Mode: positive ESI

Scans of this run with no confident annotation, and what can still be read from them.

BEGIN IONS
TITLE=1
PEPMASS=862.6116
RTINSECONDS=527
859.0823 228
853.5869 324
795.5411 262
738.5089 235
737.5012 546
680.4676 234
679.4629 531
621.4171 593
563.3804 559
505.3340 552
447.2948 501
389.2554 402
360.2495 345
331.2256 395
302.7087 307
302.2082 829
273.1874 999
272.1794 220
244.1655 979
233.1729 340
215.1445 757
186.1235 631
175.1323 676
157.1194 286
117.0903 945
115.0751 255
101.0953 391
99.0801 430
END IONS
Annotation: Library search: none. No formula scored well. Low-mass fragments fit 115.0751 C6H11O2+.

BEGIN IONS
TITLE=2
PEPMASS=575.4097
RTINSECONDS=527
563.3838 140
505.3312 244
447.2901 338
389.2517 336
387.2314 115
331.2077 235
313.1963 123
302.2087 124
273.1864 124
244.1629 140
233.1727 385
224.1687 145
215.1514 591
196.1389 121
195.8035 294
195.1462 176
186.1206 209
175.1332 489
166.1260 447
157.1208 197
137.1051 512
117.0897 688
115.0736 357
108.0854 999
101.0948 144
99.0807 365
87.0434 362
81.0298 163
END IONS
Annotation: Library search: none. No formula scored well. Low-mass fragments fit 99.0807 C6H11O+, 87.0434 C4H7O2+.

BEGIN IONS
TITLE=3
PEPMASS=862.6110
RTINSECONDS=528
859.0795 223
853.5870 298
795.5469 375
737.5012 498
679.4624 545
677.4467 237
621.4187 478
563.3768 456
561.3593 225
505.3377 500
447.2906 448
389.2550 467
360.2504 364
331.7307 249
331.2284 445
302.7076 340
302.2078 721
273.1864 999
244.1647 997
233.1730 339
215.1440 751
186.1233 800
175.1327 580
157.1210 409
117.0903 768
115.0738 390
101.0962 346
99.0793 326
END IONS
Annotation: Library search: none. No formula scored well. Low-mass fragments fit 101.0962 C6H13O+.

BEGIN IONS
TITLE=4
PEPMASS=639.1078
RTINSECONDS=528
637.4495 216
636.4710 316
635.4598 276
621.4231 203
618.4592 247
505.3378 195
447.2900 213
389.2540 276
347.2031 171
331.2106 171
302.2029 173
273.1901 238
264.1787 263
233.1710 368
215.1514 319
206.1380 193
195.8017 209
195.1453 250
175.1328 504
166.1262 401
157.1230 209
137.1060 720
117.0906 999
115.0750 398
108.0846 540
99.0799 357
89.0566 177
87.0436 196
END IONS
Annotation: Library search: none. No formula scored well. Low-mass fragments fit 115.0750 C6H11O2+, 87.0436 C4H7O2+.

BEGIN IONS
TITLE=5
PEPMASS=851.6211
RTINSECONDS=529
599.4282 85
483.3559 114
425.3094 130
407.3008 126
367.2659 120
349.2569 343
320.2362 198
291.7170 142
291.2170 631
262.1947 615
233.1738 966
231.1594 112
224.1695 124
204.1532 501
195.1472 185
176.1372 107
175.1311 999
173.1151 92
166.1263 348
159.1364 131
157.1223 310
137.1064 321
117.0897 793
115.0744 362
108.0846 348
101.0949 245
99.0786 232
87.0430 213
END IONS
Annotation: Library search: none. No formula scored well. Low-mass fragments fit 157.1223 C9H17O2+, 137.1064 C8H13N2+.

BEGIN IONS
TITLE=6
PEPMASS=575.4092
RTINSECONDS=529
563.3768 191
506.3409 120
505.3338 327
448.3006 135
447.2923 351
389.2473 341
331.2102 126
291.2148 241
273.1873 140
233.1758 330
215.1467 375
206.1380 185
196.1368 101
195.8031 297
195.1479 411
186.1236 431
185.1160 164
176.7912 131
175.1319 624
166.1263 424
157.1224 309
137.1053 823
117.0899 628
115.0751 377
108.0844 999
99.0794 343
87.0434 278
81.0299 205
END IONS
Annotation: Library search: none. No formula scored well. Low-mass fragments fit 157.1224 C9H17O2+, 115.0751 C6H11O2+, 87.0434 C4H7O2+.

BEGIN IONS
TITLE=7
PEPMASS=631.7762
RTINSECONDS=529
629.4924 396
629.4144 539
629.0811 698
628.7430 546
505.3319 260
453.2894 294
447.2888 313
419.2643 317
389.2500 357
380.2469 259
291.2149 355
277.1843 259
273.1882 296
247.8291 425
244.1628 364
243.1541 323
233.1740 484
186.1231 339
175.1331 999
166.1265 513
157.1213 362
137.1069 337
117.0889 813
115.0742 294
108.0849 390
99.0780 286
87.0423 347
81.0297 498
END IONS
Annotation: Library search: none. No formula scored well. Low-mass fragments fit 137.1069 C8H13N2+.

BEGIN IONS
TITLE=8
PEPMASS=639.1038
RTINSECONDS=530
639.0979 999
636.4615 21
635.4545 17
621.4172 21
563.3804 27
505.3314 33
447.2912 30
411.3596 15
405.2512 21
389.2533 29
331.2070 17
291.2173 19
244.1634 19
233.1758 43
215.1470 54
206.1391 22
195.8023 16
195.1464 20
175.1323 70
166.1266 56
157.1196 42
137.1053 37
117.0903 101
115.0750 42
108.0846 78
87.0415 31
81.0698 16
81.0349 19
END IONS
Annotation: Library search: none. No formula scored well. Low-mass fragments fit 115.0750 C6H11O2+, 81.0698 C6H9+.
